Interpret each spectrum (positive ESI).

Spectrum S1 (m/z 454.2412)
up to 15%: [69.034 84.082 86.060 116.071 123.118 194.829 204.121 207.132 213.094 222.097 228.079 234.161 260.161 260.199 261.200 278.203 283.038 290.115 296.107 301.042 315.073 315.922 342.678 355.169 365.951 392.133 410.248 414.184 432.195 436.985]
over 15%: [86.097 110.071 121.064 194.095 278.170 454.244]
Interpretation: Fragments with one fitting formula: 116.071 C5H10NO2+, 110.071 C5H8N3+, 86.097 C5H12N+, 86.060 C4H8NO+, 69.034 C4H5O+. No confident formula. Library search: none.

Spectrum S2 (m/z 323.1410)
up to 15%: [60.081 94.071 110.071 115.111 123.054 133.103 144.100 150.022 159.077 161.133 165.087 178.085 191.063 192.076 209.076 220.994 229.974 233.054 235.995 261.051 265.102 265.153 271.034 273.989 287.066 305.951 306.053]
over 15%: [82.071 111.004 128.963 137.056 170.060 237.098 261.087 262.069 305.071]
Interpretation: Fragments with one fitting formula: 161.133 C12H17+, 110.071 C5H8N3+, 60.081 C3H10N+. No confident formula. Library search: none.

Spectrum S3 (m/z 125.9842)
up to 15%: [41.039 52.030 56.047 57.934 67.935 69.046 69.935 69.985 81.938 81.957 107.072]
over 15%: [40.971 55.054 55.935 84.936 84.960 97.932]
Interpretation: Likely inorganic or metal-containing ion.

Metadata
Organism: Homo sapiens
Instrument: 6545 Q-TOF LC/MS
Study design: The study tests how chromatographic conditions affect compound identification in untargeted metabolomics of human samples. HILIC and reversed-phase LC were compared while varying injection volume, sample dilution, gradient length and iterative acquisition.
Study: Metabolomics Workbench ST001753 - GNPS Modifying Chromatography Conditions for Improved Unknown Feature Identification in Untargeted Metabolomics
